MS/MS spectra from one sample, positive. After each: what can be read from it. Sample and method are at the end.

{"spectrum": "F1", "precursorMz": 580.3320, "z": "1+", "mz_array": [159.1130, 201.1233, 365.2163, 465.2323, 466.2354, 548.3053, 580.3322], "intensity_array": [55, 30, 102, 724, 95, 94, 999], "ann": ["C7H15N2O2+", "C9H17N2O3+", "", "C20H34N4NaO7+ (C6H13NO lost)", "", "C25H43N5NaO7+ (CH4O lost)", "C26H47N5NaO8+ precursor"]}
Interpretation: C26H47N5NaO8+; most likely C26H47N5O8 as [M+Na]+. No structure assigned. This ion alone may not settle the call. Elutes at 207 s.

{"spectrum": "F2", "precursorMz": 589.3546, "z": "1+", "mz_array": [165.1022, 183.1128, 187.1078, 201.1233, 202.1271, 229.1183, 243.1340, 244.1377, 271.1652, 283.1287, 319.2339, 347.2289, 401.2398, 443.2501], "intensity_array": [55, 46, 52, 942, 43, 60, 999, 56, 88, 50, 56, 415, 70, 54], "ann": ["C9H13N2O+", "C9H15N2O2+", "C8H15N2O3+", "C9H17N2O3+", "", "C10H17N2O4+", "C11H19N2O4+", "", "C13H23N2O4+", "C13H19N2O5+", "C14H31N4O4+", "C15H31N4O5+", "C18H33N4O6+ (C8H16N2O3 lost)", "C20H35N4O7+ (C6H14N2O2 lost)"]}
Interpretation: [M+H]+ of C26H48N6O9; a weak lead is CC(=O)N(O)CCCCCNC(=O)CCC(=O)N(O)CCCCCNC(=O)CCC(=O)N(O)CCCCCNC=O or something close to it. Class: Fatty Acyls. Elutes at 170 s.
Possible structures for C26H48N6O9 [M+H]+ (probability): CC(=O)N(O)CCCCCNC(=O)CCC(=O)N(O)CCCCCNC(=O)CCC(=O)N(O)CCCCCNC=O 0.15; CC(=O)NCCCCN(O)C(=O)CCC(=O)NCCCCCN(O)C(=O)CCC(=O)NCCCCCN(O)C(C)=O (in silico) 0.04; CC(=O)N(O)CCCCCNC(=O)CCC(=O)N(O)CCCCCNC(=O)CCC(=O)NCCCCC(N)C(=O)O (in silico) 0.03; something else 0.78

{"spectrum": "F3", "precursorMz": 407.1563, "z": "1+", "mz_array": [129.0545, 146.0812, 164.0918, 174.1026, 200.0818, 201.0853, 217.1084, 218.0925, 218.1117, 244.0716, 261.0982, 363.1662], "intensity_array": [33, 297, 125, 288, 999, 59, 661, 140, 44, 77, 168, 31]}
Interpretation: Ranked ion formulas (unconfirmed): C18H23N4O7+ (84% of fragment height). Neutral losses: C6H10O4 to 261.0982. Fragments with one fitting formula: 174.1026 C10H12N3+, 146.0812 C6H12NO3+. Elutes at 180 s.

{"spectrum": "F4", "precursorMz": 266.1071, "z": "1+", "mz_array": [100.0757, 118.1101, 147.1128, 178.0500, 182.0496, 183.0537, 207.1493, 225.1236, 231.0700, 246.0989, 248.0966, 255.1044, 266.1073], "intensity_array": [21, 45, 26, 41, 653, 23, 54, 36, 50, 56, 159, 22, 999], "ann": ["", "", "", "", "C6H8N5S+ (*Nc1nc(SC)nc2nc[nH]c12)", "", "", "", "C11H11N4S+ (H2O + NH3 lost)", "", "C11H14N5S+ (H2O lost)", "", "C11H16N5OS+ precursor"]}
Interpretation: Likely CSc1nc(NCC=C(C)CO)c2[nH]cnc2n1 (C11H15N5OS, [M+H]+). Class: Imidazopyrimidines. Elutes at 194 s.
Possible structures for C11H15N5OS [M+H]+ (probability): CSc1nc(NCC=C(C)CO)c2[nH]cnc2n1 0.76; something else 0.24

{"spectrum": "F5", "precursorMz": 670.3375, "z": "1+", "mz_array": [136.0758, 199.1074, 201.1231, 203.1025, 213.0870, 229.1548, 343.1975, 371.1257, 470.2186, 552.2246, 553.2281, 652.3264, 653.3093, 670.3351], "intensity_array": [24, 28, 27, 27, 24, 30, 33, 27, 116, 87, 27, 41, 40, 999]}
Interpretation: Neutral losses: NH3 to 653.3093, H2O to 652.3264. Fragments with one fitting formula: 136.0758 C8H10NO+. Commonly read as 136.0758 (tyrosine immonium), though other structures fit. Elutes at 180 s.

{"spectrum": "F6", "precursorMz": 479.2483, "z": "1+", "mz_array": [120.0807, 129.1022, 166.0862, 197.1261, 201.1232, 243.1343, 266.0661, 274.1187, 291.1697, 297.1423, 301.1547, 319.1653, 405.2108, 479.2478], "intensity_array": [21, 21, 33, 24, 73, 21, 15, 17, 25, 17, 28, 178, 36, 999], "ann": ["C8H10N+", "C6H13N2O+", "C9H12NO2+", "C8H18N2NaO2+", "C9H17N2O3+", "C11H19N2O4+", "C12H12NO6+", "", "C16H23N2O3+ (C5H13N2NaO4 lost)", "C12H22N2NaO5+ (C9H14N2O2 lost)", "", "", "C18H30N4NaO5+ (C3H6O2 lost)", "C21H36N4NaO7+ precursor"]}
Interpretation: C21H36N4NaO7+; most likely C21H36N4O7 as [M+Na]+. No structure assigned. This ion alone may not settle the call. Elutes at 188 s.

{"spectrum": "F7", "precursorMz": 263.1755, "z": "1+", "mz_array": [128.1069, 145.1335, 204.1383, 221.1648, 245.1647, 263.1753], "intensity_array": [510, 999, 401, 512, 53, 663], "ann": ["C7H14NO+ (*CCCCCNC(C)=O)", "C7H17N2O+ (*NCCCCCNC(C)=O)", "C13H18NO+ (*CCCCCNC(=O)Cc1ccccc1)", "C13H21N2O+ (C2H2O lost)", "C15H21N2O+ (H2O lost)", "C15H23N2O2+ precursor"]}
Interpretation: Likely N1-acetyl-N7-phenylacetyl cadaverine, CC(=O)NCCCCCNC(=O)Cc1ccccc1 (C15H22N2O2, [M+H]+). Class: Benzene and substituted derivatives. Elutes at 186 s.
Possible structures for C15H22N2O2 [M+H]+ (probability): N1-acetyl-N7-phenylacetyl cadaverine, CC(=O)NCCCCCNC(=O)Cc1ccccc1 0.80; something else 0.20

{"spectrum": "F8", "precursorMz": 526.3240, "z": "1+", "mz_array": [126.0914, 143.1180, 161.1286, 166.0863, 167.0896, 201.1233, 243.1340, 283.1288, 284.1328, 443.2499], "intensity_array": [43, 41, 44, 999, 51, 54, 104, 493, 35, 129], "ann": ["C7H12NO+", "C7H15N2O+", "C7H17N2O2+", "C9H12NO2+", "", "C9H17N2O3+", "C11H19N2O4+", "C13H19N2O5+", "", "C20H35N4O7+ (C5H9N lost)"]}
Interpretation: C25H44N5O7+; most likely C25H43N5O7 as [M+H]+. No structure assigned. Elutes at 184 s.

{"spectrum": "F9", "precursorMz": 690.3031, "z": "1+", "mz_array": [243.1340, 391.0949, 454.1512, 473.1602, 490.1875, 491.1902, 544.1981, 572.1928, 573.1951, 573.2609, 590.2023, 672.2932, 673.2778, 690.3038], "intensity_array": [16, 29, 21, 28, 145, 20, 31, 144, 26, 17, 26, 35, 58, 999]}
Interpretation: Neutral losses: NH3 to 673.2778, H2O to 672.2932. Elutes at 178 s.

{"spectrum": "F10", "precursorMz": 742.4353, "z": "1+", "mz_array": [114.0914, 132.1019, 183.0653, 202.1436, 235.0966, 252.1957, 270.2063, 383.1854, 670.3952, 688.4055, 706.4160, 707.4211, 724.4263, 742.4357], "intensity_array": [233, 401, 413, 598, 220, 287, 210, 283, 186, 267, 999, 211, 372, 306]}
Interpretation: Ranked ion formulas (unconfirmed): C42H64NO8S+ (96% of fragment height). Neutral losses: H2O to 724.4263, 2 H2O to 706.4160, 3 H2O to 688.4055. Fragments with one fitting formula: 132.1019 C6H14NO2+, 114.0914 C6H12NO+. Elutes at 171 s.

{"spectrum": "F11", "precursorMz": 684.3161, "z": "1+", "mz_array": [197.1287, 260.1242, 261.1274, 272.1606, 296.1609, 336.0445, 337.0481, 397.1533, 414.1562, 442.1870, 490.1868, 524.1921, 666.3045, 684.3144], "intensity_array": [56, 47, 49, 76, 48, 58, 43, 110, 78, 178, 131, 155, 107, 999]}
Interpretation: Ranked ion formulas (unconfirmed): C32H50N3O11S+ (100% of fragment height). Neutral losses: H2O to 666.3045. Elutes at 170 s.

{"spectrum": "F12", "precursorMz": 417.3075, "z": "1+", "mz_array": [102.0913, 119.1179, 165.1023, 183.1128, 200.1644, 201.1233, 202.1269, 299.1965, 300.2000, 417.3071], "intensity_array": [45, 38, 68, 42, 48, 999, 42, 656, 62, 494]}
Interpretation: Ranked ion formulas (unconfirmed): C20H41N4O5+ (86% of fragment height). Fragments with one fitting formula: 165.1023 C9H13N2O+. Elutes at 187 s.

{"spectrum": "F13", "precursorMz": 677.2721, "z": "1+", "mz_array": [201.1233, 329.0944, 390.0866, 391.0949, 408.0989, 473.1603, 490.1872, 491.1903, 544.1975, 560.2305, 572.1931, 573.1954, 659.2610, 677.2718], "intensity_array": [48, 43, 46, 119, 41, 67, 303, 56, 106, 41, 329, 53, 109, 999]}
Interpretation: Neutral losses: H2O to 659.2610. Elutes at 201 s.

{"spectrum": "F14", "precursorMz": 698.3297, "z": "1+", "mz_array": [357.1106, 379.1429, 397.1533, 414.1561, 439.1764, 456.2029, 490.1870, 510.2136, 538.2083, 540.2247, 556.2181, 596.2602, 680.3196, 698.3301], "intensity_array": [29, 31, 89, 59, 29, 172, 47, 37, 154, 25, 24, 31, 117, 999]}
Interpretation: Ranked ion formulas (unconfirmed): C39H49NNaO9+ (93% of fragment height). Neutral losses: H2O to 680.3196. Elutes at 191 s.

{"spectrum": "F15", "precursorMz": 603.3706, "z": "1+", "mz_array": [161.1285, 165.1023, 183.1129, 201.1233, 202.1268, 243.1340, 244.1377, 257.1495, 283.1288, 347.2285, 361.2445, 401.2395, 402.2427, 443.2500], "intensity_array": [114, 43, 54, 997, 82, 999, 64, 86, 50, 43, 384, 106, 56, 72], "ann": ["C7H17N2O2+", "C9H13N2O+", "C9H15N2O2+", "C9H17N2O3+", "", "C11H19N2O4+", "", "C12H21N2O4+", "C13H19N2O5+", "C15H31N4O5+", "C16H33N4O5+", "C18H33N4O6+", "", "C20H35N4O7+ (C7H16N2O2 lost)"]}
Interpretation: [M+H]+ of C27H50N6O9; probably CC(=O)NCCCCCN(O)C(=O)CCC(=O)NCCCCCN(O)C(=O)CCC(=O)NCCCCCN(O)C(C)=O or a near isomer. Class: Fatty Acyls. Elutes at 178 s.
Possible structures for C27H50N6O9 [M+H]+ (probability): CC(=O)NCCCCCN(O)C(=O)CCC(=O)NCCCCCN(O)C(=O)CCC(=O)NCCCCCN(O)C(C)=O 0.19; something else 0.81

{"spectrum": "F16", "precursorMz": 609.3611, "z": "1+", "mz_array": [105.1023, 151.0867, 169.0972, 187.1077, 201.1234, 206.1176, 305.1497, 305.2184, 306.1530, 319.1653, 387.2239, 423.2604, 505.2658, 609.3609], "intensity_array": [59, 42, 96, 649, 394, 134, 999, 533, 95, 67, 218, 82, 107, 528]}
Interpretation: Ranked ion formulas (unconfirmed): C29H49N6O8+ (98% of fragment height). Fragments with one fitting formula: 169.0972 C8H13N2O2+, 105.1023 C4H13N2O+. Elutes at 179 s.

{"spectrum": "F17", "precursorMz": 398.1494, "z": "1+", "mz_array": [182.0494, 248.0964, 266.1069, 267.1105, 398.1492], "intensity_array": [170, 46, 999, 62, 260], "ann": ["C6H8N5S+", "", "C11H16N5OS+ (*n1cnc2c(NCC=C(C)CO)nc(SC)nc21)", "", "C16H24N5O5S+ precursor"]}
Interpretation: Likely 2-Methylthioribosyl-trans-zeatin, CSc1nc(NCC=C(C)CO)c2ncn(C3OC(CO)C(O)C3O)c2n1 (C16H23N5O5S, [M+H]+). Elutes at 194 s.
Possible structures for C16H23N5O5S [M+H]+ (probability): 2-Methylthioribosyl-trans-zeatin, CSc1nc(NCC=C(C)CO)c2ncn(C3OC(CO)C(O)C3O)c2n1 0.71; something else 0.29

{"spectrum": "F18", "precursorMz": 457.2661, "z": "1+", "mz_array": [102.0913, 154.0862, 158.1176, 165.1023, 183.1128, 201.1233, 202.1268, 257.1496, 258.1532, 283.1288], "intensity_array": [54, 40, 96, 106, 41, 999, 48, 841, 60, 68], "ann": ["C5H12NO+", "", "C8H16NO2+", "C9H13N2O+", "C9H15N2O2+", "C9H17N2O3+", "", "C12H21N2O4+", "", "C13H19N2O5+ (C8H18N2O2 lost)"]}
Interpretation: C21H37N4O7+; most likely C21H36N4O7 as [M+H]+. No structure assigned. Elutes at 187 s.
Possible structures for C21H36N4O7 [M+H]+ (probability): CCC(=O)N(O)CCCCCNC(=O)CCC(=O)N(O)CCCCCN1C(=O)CCC1=O (in silico) 0.15; something else 0.85

{"spectrum": "F19", "precursorMz": 337.1757, "z": "1+", "mz_array": [100.0392, 102.0913, 119.1179, 154.0862, 165.1022, 201.1232, 202.1268, 219.1339, 220.1328, 237.1596, 319.1651, 337.1758], "intensity_array": [77, 171, 82, 73, 79, 999, 57, 484, 68, 38, 169, 32], "ann": ["C4H6NO2+", "C5H12NO+", "C5H15N2O+", "C8H12NO2+ (C9H13NO3 lost)", "C9H13N2O+ (C8H12O4 lost)", "C9H17N2O3+ (C8H8O2 lost)", "", "C9H19N2O4+ (C8H6O lost)", "C13H18NO2+ (C4H7NO3 lost)", "", "C17H23N2O4+ (H2O lost)", "C17H25N2O5+ precursor"]}
Interpretation: [M+H]+ of C17H24N2O5; best candidate, uncertain: legonoxamine B, O=C(O)CCC(=O)NCCCCCN(O)C(=O)Cc1ccccc1. Class: Benzene and substituted derivatives. Elutes at 202 s.
Possible structures for C17H24N2O5 [M+H]+ (probability): legonoxamine B, O=C(O)CCC(=O)NCCCCCN(O)C(=O)Cc1ccccc1 0.70; something else 0.30

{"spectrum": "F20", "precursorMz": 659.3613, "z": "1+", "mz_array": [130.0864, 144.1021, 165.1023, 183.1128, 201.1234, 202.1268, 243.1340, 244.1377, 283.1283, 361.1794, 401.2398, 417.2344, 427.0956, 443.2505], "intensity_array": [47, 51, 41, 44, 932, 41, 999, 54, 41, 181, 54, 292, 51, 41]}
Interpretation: Fragments with one fitting formula: 144.1021 C7H14NO2+. Elutes at 182 s.

{"spectrum": "F21", "precursorMz": 378.2144, "z": "1+", "mz_array": [127.0390, 193.0496, 205.0497, 252.1817, 263.0920, 273.0757, 291.0862, 301.0707, 319.0813, 319.1653, 337.0917, 361.1872, 362.1903, 378.2138], "intensity_array": [19, 34, 18, 25, 18, 27, 31, 41, 246, 221, 37, 297, 27, 999], "ann": ["C6H7O3+", "C10H9O4+ (C8H19N5 lost)", "C11H9O4+ (C7H19N5 lost)", "C12H22N5O+ (C6H6O3 lost)", "", "", "", "", "", "C17H23N2O4+ (CH5N3 lost)", "", "C18H25N4O4+ (NH3 lost)", "", "C18H28N5O4+ precursor"]}
Interpretation: Ion formula probably C18H28N5O4+. A better scan would help confirm this. Elutes at 208 s.

{"spectrum": "F22", "precursorMz": 637.3925, "z": "1+", "mz_array": [102.0913, 165.1022, 183.1128, 201.1233, 202.1269, 319.1653, 319.2339, 320.1686, 320.2372, 401.2395, 437.2759, 519.2812, 637.3921], "intensity_array": [38, 55, 71, 999, 42, 818, 537, 81, 45, 173, 83, 92, 594], "ann": ["", "C9H13N2O+", "C9H15N2O2+", "C9H17N2O3+", "", "", "C14H31N4O4+", "", "", "C18H33N4O6+", "C22H37N4O5+", "C26H39N4O7+ (C5H14N2O lost)", "C31H53N6O8+ precursor"]}
Interpretation: [M+H]+ of C31H52N6O8; best candidate, uncertain: legonoxamine A, NCCCCCN(O)C(=O)CCC(=O)NCCCCCN(O)C(=O)CCC(=O)NCCCCCN(O)C(=O)Cc1ccccc1. Class: Benzene and substituted derivatives. Elutes at 196 s.
Possible structures for C31H52N6O8 [M+H]+ (probability): legonoxamine A, NCCCCCN(O)C(=O)CCC(=O)NCCCCCN(O)C(=O)CCC(=O)NCCCCCN(O)C(=O)Cc1ccccc1 0.56; something else 0.44

{"spectrum": "F23", "precursorMz": 484.3129, "z": "1+", "mz_array": [165.1022, 166.0862, 167.0894, 183.1127, 201.1232, 283.1286, 401.2393, 484.3128], "intensity_array": [34, 999, 49, 55, 414, 47, 195, 162], "ann": ["", "C9H12NO2+", "", "C9H15N2O2+", "C9H17N2O3+", "C13H19N2O5+", "C18H33N4O6+ (C5H9N lost)", "C23H42N5O6+ precursor"]}
Interpretation: C23H42N5O6+; most likely C23H41N5O6 as [M+H]+. No structure assigned. Elutes at 168 s.

{"spectrum": "F24", "precursorMz": 415.2912, "z": "1+", "mz_array": [102.0913, 119.1179, 165.1023, 185.1284, 198.1488, 201.1233, 202.1267, 297.1809, 298.1844, 371.1611, 415.2915], "intensity_array": [50, 34, 45, 44, 37, 999, 53, 660, 55, 49, 420], "ann": ["C5H12NO+", "", "C9H13N2O+", "C9H17N2O2+", "", "C9H17N2O3+", "", "C15H25N2O4+ (C5H14N2O lost)", "", "", "C20H39N4O5+ precursor"]}
Interpretation: Ion formula probably C20H39N4O5+. Elutes at 171 s.
Possible structures for C20H38N4O5 [M+H]+ (probability): CCCC(=O)NCCCCCN(O)C(=O)CCC(=O)NCCCCCNC(C)=O 0.14; something else 0.86

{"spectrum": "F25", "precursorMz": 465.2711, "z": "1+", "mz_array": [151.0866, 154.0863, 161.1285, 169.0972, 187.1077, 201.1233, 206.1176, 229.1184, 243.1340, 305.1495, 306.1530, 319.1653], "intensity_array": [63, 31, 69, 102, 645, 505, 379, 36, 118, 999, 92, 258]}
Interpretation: Ranked ion formulas (unconfirmed): C23H37N4O6+ (95% of fragment height). Fragments with one fitting formula: 169.0972 C8H13N2O2+, 161.1285 C7H17N2O2+, 151.0866 C8H11N2O+. Elutes at 209 s.

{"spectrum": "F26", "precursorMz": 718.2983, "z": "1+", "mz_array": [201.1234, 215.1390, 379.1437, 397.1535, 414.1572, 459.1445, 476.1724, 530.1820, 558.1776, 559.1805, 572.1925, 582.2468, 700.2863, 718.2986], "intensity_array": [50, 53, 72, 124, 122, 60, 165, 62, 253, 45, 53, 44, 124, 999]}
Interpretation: Neutral losses: H2O to 700.2863. Elutes at 193 s.

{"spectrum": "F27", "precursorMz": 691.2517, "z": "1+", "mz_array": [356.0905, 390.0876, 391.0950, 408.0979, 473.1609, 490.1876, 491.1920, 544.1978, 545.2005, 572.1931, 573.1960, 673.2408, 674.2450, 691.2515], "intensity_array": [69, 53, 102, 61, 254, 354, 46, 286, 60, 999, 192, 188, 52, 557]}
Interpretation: Ranked ion formulas (unconfirmed): C33H40FN2O13+ (100% of fragment height); C36H39N2O12+ (100% of fragment height). If right, neutral C33H39FN2O13, [M+H]+. If C33H40FN2O13+: fragments: 673.2408 C33H38FN2O12+, 473.1609 C25H26FO8+, 391.0950 C18H16FN2O7+. Neutral losses: H2O to 673.2408. Elutes at 206 s.

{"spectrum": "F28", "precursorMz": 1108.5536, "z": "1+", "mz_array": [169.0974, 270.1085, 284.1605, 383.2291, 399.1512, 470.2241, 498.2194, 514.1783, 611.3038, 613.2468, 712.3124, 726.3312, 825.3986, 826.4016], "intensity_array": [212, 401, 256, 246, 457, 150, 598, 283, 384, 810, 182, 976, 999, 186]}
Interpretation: Fragments with one fitting formula: 169.0974 C8H13N2O2+. Elutes at 188 s.

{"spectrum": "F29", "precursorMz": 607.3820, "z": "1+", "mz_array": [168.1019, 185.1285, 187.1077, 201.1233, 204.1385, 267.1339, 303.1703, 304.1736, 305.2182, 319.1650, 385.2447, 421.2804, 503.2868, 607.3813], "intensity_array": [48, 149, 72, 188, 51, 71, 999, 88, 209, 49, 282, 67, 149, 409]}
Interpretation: Unassigned. Elutes at 184 s.

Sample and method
Source: Streptomyces sp.
Instrument: Q Exactive
Material: culture extract
Time: 14 days
Medium: ISP-2 agar
Method: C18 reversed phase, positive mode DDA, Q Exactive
Extract: methanol
Data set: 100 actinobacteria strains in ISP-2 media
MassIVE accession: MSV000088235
